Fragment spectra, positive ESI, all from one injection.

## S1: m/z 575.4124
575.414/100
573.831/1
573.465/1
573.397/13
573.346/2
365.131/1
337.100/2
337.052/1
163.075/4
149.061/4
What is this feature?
Tentative composition C29H60NaO9+. This ion alone may not settle the call. Eluted at 6.4 min.

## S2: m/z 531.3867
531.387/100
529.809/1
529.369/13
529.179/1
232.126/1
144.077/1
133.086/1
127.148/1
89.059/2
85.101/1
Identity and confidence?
Tentative composition C27H56NaO8+. This ion alone may not settle the call. Eluted at 6.4 min.

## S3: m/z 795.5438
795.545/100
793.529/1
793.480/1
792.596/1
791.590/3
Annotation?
Tentative composition C39H80NaO14+. This ion alone may not settle the call. Eluted at 6.4 min.

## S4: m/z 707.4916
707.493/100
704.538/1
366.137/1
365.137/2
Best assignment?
Tentative composition C35H72NaO12+. This ion alone may not settle the call. Eluted at 6.5 min.

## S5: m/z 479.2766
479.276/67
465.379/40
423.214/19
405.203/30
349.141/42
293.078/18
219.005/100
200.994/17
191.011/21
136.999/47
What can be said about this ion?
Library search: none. Formula: undetermined. Mass differences fit C4H8 to 423.214. Eluted at 6.6 min.

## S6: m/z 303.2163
219.159/4
202.155/3
201.148/18 "C11H21O3+"
146.089/8
145.086/100 "C7H13O3+"
107.034/3
90.027/3
89.023/95 "C3H5O3+"
What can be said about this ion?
Likely dibutyl 2-butoxybutanedioate, CCCCOC(=O)CC(OCCCC)C(=O)OCCCC (C16H30O5, [M+H]+). Eluted at 6.6 min.
Possible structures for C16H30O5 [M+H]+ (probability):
- 0.72 dibutyl 2-butoxybutanedioate, CCCCOC(=O)CC(OCCCC)C(=O)OCCCC
- 0.03 bis(2-methylpropyl) 2-(2-methylpropoxy)butanedioate, CC(C)COC(=O)CC(OCC(C)C)C(=O)OCC(C)C
- 0.25 none of these

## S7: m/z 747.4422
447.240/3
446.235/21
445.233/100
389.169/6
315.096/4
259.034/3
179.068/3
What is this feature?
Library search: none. Ranked ion formulas (unconfirmed): C36H69NaO12P+ 0.09. Eluted at 6.6 min.

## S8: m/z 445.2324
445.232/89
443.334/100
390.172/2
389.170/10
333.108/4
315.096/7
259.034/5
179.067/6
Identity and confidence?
Tentative composition C20H39NaO7P+. Eluted at 6.7 min.

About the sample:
Source: Homo sapiens
Acquired on: maXis
Material: feces
Dataset: Danone fermentation study
